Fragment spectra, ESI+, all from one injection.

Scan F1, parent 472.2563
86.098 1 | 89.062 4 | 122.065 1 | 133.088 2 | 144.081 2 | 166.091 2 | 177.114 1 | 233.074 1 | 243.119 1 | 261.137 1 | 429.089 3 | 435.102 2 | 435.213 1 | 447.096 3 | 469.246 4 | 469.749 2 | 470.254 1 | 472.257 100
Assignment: By mass alone: 89.062 C4H9O2+, 86.098 C5H12N+. Often a marker: 89.062 (polyethylene glycol unit), 86.098 (leucine or isoleucine immonium); isomers are possible. Formula: undetermined. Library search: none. RT = 229 s

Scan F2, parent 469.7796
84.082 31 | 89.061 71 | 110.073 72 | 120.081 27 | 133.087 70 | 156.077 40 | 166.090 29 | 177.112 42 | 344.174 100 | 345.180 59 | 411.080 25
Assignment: By mass alone: 89.061 C4H9O2+, 84.082 C5H10N+. Often a marker: 89.061 (polyethylene glycol unit), 84.082 (lysine or pipecolate immonium); isomers are possible. Formula: undetermined. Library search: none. RT = 230 s

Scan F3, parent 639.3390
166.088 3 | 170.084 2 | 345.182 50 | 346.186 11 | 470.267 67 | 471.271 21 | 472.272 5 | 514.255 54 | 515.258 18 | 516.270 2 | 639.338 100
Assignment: Best ion formula, uncertain: C34H47N4O8+. RT = 232 s.
Peak formulas, by exact mass: 166.088: C9H12NO2+ | 470.267: C26H36N3O5+ (loss of C8H11NO3) | 514.255: C27H36N3O7+ (loss of C7H11NO) | 639.338: precursor

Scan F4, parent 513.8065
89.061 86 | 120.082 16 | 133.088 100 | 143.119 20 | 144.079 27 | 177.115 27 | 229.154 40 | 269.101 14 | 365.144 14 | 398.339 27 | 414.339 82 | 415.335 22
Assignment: By mass alone: 120.082 C8H10N+, 89.061 C4H9O2+. Often a marker: 120.082 (phenylalanine immonium), 89.061 (polyethylene glycol unit); isomers are possible. Formula: undetermined. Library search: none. RT = 235 s

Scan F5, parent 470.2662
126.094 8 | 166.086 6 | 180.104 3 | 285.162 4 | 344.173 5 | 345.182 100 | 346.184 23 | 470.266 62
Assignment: Best ion formula, uncertain: C26H36N3O5+. Possibly formed in the source. RT = 236 s.
Peak formulas, by exact mass: 126.094: C7H12NO+ | 345.182: C19H25N2O4+ (loss of C7H11NO) | 470.266: precursor

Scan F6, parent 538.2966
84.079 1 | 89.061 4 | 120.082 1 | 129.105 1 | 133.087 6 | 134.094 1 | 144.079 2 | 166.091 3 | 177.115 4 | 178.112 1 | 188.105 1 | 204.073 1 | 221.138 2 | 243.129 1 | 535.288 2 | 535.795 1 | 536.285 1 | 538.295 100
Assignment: By mass alone: 120.082 C8H10N+, 89.061 C4H9O2+. Often a marker: 89.061 (polyethylene glycol unit); isomers are possible. Formula: undetermined. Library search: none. RT = 238 s

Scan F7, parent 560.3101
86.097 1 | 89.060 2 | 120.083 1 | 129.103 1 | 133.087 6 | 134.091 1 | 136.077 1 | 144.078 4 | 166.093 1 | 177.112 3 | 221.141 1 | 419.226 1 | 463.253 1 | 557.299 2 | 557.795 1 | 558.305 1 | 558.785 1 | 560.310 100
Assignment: C27H46NO11+; most likely C27H42O11 as [M+NH4]+. No structure assigned. This ion alone may not settle the call. RT = 239 s.
Peak formulas, by exact mass: 89.060: C4H9O2+ | 133.087: C6H13O3+ | 177.112: C8H17O4+ | 221.141: C10H21O5+ | 560.310: precursor

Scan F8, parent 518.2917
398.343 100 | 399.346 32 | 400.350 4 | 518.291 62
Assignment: Best ion formula, uncertain: C27H45NNaO5S+. RT = 242 s.
Peak formulas, by exact mass: 398.343: C25H45NNaO+ (loss of C2O4S) | 518.291: precursor

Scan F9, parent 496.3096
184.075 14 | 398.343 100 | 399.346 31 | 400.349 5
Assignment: Best ion formula, uncertain: C27H46NO5S+. Likely class: Steroids and steroid derivatives. RT = 243 s.
Peak formulas, by exact mass: 398.343: C27H44NO+ (loss of H2O4S)

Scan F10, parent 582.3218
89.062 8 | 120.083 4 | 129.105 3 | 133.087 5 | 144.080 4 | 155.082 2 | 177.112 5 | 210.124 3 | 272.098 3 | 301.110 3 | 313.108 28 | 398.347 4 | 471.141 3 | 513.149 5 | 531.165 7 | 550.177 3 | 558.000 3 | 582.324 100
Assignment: By mass alone: 129.105 C6H13N2O+, 120.083 C8H10N+, 89.062 C4H9O2+. Often a marker: 89.062 (polyethylene glycol unit); isomers are possible. Formula: undetermined. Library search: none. RT = 243 s

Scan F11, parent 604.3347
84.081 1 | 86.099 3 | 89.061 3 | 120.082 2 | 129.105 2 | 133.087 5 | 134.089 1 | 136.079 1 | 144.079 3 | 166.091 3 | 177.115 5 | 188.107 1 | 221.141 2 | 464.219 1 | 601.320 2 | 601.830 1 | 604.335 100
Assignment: By mass alone: 129.105 C6H13N2O+, 120.082 C8H10N+, 89.061 C4H9O2+, 84.081 C5H10N+. Often a marker: 120.082 (phenylalanine immonium), 89.061 (polyethylene glycol unit), 84.081 (lysine or pipecolate immonium); isomers are possible. Formula: undetermined. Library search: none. RT = 245 s

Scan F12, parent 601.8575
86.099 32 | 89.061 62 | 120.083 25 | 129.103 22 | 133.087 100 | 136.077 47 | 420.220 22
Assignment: By mass alone: 120.083 C8H10N+, 89.061 C4H9O2+. Often a marker: 120.083 (phenylalanine immonium), 89.061 (polyethylene glycol unit); isomers are possible. Formula: undetermined. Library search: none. RT = 245 s

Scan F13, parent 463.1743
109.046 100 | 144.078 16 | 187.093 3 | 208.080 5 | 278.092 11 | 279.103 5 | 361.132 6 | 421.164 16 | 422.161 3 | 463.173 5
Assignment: Likely CC(=O)NNC(=O)C(=O)NC(C)(C)c1nc(C(=O)NCc2ccc(F)cc2)c(O)c(=O)n1C (C20H23FN6O6, [M+H]+). RT = 251 s.
Peak formulas, by exact mass: 109.046: C7H6F+ fluorobenzyl | 144.078: C5H10N3O2+ | 208.080: C11H11FNO2+ | 421.164: C18H22FN6O5+ (loss of C2H2O) | 463.173: precursor
Candidates for C20H23FN6O6 [M+H]+, with the chance of each: CC(=O)NNC(=O)C(=O)NC(C)(C)c1nc(C(=O)NCc2ccc(F)cc2)c(O)c(=O)n1C 76% | other 24%

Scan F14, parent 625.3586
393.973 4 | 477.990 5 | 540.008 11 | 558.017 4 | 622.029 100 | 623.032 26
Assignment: Best ion formula, uncertain: C34H49N4O7+. A better scan would help confirm this. Much of the strong signal is not assigned to this ion. RT = 253 s

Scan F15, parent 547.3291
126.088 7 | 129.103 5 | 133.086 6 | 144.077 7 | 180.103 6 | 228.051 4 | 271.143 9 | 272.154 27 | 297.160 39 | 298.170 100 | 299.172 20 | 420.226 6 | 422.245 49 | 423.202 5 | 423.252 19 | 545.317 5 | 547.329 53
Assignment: C32H43N4O4+; most likely C32H42N4O4 as [M+H]+. No structure assigned. A better scan would help confirm this. RT = 261 s.
Peak formulas, by exact mass: 129.103: C6H13N2O+ | 144.077: C5H10N3O2+ | 180.103: C10H14NO2+ | 271.143: C11H19N4O4+ | 422.245: C25H32N3O3+ (loss of C7H11NO) | 547.329: precursor

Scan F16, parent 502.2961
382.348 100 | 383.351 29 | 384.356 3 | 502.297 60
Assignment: Best ion formula, uncertain: C27H45NNaO4S+. Likely class: Steroids and steroid derivatives. This ion alone may not settle the call. RT = 268 s.
Peak formulas, by exact mass: 382.348: C25H45NNa+ (loss of C2O4S) | 502.297: precursor

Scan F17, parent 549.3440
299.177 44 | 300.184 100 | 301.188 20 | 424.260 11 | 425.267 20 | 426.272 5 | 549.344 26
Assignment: C32H45N4O4+; most likely C32H44N4O4 as [M+H]+. No structure assigned. Likely class: Tetrapyrroles and derivatives. A better scan would help confirm this. RT = 272 s.
Peak formulas, by exact mass: 299.177: C18H23N2O2+ | 424.260: C25H34N3O3+ (loss of C7H11NO) | 549.344: precursor

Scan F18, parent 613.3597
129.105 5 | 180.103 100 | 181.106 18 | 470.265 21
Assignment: C33H49N4O7+; most likely C33H48N4O7 as [M+H]+. No structure assigned. Likely class: Tetrapyrroles and derivatives. RT = 274 s.
Peak formulas, by exact mass: 180.103: C10H14NO2+ | 470.265: C26H36N3O5+ (loss of C7H13NO2)

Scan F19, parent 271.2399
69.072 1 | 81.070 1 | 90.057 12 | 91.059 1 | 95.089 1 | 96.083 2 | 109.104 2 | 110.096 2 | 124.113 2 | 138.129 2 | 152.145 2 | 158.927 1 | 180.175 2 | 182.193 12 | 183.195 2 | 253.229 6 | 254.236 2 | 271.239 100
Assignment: Best ion formula, uncertain: C15H31N2O2+. A better scan would help confirm this. RT = 295 s.
Peak formulas, by exact mass: 81.070: C6H9+ (loss of C9H22N2O2) | 90.057: C3H8NO2+ (loss of C12H23N) | 96.083: C6H10N+ (loss of C9H21NO2) | 110.096: C7H12N+ (loss of C8H19NO2) | 124.113: C8H14N+ (loss of C7H17NO2) | 138.129: C9H16N+ (loss of C6H15NO2) | 152.145: C10H18N+ (loss of C5H13NO2) | 180.175: C12H22N+ (loss of C3H9NO2) | 182.193: C12H24N+ (loss of C3H7NO2) | 253.229: C15H29N2O+ (loss of H2O) | 271.239: precursor
Candidates for C15H30N2O2 [M+H]+, with the chance of each: 2-[dodecanimidoyl(methyl)amino]acetic acid, CCCCCCCCCCCC(=N)N(C)CC(=O)O 15% | other 85%

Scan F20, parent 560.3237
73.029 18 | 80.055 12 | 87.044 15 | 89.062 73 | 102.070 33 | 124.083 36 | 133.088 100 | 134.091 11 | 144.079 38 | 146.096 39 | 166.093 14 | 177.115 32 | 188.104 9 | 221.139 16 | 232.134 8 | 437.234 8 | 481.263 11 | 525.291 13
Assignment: Mass differences fit H2O + NH3 to 525.291. By mass alone: 89.062 C4H9O2+, 87.044 C4H7O2+, 73.029 C3H5O2+. Often a marker: 89.062 (polyethylene glycol unit); isomers are possible. Formula: undetermined. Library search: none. RT = 296 s

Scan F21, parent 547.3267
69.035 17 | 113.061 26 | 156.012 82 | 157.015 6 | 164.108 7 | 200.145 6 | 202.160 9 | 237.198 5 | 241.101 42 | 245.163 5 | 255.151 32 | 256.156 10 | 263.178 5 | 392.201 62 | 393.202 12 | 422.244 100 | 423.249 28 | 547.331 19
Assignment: C32H43N4O4+; most likely C32H42N4O4 as [M+H]+. No structure assigned. Likely class: Tetrapyrroles and derivatives. A better scan would help confirm this. RT = 307 s.
Peak formulas, by exact mass: 69.035: C4H5O+ | 113.061: C6H9O2+ | 164.108: C10H14NO+ | 200.145: C14H18N+ | 202.160: C14H20N+ | 237.198: C14H25N2O+ | 245.163: C10H21N4O3+ | 255.151: C16H19N2O+ | 263.178: C15H23N2O2+ | 392.201: C23H26N3O3+ (loss of C9H17NO) | 422.244: C25H32N3O3+ (loss of C7H11NO) | 547.331: precursor

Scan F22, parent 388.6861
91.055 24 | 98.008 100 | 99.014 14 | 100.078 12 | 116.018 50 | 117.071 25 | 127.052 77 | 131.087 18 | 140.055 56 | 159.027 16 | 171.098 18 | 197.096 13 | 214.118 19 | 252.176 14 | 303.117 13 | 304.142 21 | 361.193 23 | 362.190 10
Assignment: By mass alone: 131.087 C10H11+, 117.071 C9H9+, 91.055 C7H7+. Often a marker: 91.055 (benzyl or tropylium); isomers are possible. Formula: undetermined. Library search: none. RT = 313 s

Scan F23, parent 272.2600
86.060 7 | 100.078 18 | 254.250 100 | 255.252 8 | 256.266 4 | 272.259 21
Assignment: C16H34NO2+; most likely C16H33NO2 as [M+H]+. No structure assigned. RT = 314 s.
Peak formulas, by exact mass: 86.060: C4H8NO+ (loss of C12H26O) | 254.250: C16H32NO+ (loss of H2O) | 272.259: precursor
Candidates for C16H33NO2 [M+H]+, with the chance of each: CCCCCCCCCCCCN1CCOC(O)C1 (in silico) 11% | other 89%

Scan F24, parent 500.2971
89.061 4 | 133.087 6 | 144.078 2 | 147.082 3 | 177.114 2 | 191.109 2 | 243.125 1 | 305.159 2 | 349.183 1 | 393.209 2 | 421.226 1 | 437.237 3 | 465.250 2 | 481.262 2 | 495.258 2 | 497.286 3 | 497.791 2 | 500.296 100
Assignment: By mass alone: 89.061 C4H9O2+. Often a marker: 89.061 (polyethylene glycol unit); isomers are possible. Formula: undetermined. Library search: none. RT = 369 s

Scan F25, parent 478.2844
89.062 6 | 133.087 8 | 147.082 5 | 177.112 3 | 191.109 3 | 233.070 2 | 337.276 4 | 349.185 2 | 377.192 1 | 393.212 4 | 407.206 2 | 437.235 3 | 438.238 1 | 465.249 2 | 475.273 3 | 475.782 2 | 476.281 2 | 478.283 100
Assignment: By mass alone: 89.062 C4H9O2+. Often a marker: 89.062 (polyethylene glycol unit); isomers are possible. Tentative formulas, best first: C26H40NO7+ 0.12. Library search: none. RT = 369 s

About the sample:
Sample origin: Homo sapiens
Instrument: maXis
Preparation in this study: Feces extracted in 50% MeOH with sulfamethazine, diluted 10x, C18 reversed-phase UHPLC on a Bruker maXis Impact QTOF.
Material: feces
Method: C18 RP-UHPLC, Bruker maXis Impact
Treatment: no buffer
Extract: 50% methanol
Clinical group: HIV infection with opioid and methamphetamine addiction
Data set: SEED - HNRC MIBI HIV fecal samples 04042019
